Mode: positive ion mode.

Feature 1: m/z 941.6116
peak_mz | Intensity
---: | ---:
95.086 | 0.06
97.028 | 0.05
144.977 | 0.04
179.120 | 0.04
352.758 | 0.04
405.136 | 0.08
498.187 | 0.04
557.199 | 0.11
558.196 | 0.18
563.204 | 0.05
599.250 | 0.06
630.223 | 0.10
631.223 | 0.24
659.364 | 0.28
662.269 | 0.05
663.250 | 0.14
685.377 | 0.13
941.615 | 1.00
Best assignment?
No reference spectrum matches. No formula scored well. Fragments with one fitting formula: 95.086 C7H11+. Retention 723 s.

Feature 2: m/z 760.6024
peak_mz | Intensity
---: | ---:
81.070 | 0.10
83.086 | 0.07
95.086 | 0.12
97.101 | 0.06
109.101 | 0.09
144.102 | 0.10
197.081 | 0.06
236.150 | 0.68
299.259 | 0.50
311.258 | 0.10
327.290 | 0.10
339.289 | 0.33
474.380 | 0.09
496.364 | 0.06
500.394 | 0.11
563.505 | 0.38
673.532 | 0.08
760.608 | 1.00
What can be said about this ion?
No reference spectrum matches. No formula scored well. Fragments with one fitting formula: 144.102 C7H14NO2+, 109.101 C8H13+, 97.101 C7H13+, 95.086 C7H11+, 83.086 C6H11+, 81.070 C6H9+. Retention 726 s.

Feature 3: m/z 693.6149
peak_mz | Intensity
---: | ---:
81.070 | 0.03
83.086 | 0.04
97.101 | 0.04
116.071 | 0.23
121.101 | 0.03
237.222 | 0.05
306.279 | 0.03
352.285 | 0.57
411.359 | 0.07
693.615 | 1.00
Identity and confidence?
C42H81N2O5+; most likely C42H80N2O5 as [M+H]+. No structure assigned. This scan alone may not settle the call. Estimated probability 0.85. Retention 723 s.
Peak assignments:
693.615 precursor
411.359 C24H47N2O3+
352.285 C21H38NO3+
306.279 C20H36NO+
237.222 C16H29O+
121.101 C9H13+
116.071 C5H10NO2+
97.101 C7H13+
83.086 C6H11+
81.070 C6H9+
Ranked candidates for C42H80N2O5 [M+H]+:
CCCCCCCCC=CCCCCCCCC(=O)OC(CCCCCCCCCC)CCCCCCCC(=O)NC(CCCN)C(=O)O 0.12
CCCCCCCCC=CCCCCCCCC(=O)OC(CCCCCCCCCCCCCCCC)CC(=O)NC(CCCN)C(=O)O (in silico) 0.05
CCCCCCCCCCCCCCCC(CC(=O)NC(CCCN)C(=O)O)OC(=O)CCCCCCCCCC1CC1CCCCCC 0.04
other 0.79

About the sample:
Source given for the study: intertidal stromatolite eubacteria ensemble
Acquired on: Q Exactive
Preparation in this study: Stromatolite extracts and Combiflash C18 fractions analysed by LC-MS/MS on a Q Exactive.
Flag: 3
Material: stromatolite
Setting: intertidal pool
Title: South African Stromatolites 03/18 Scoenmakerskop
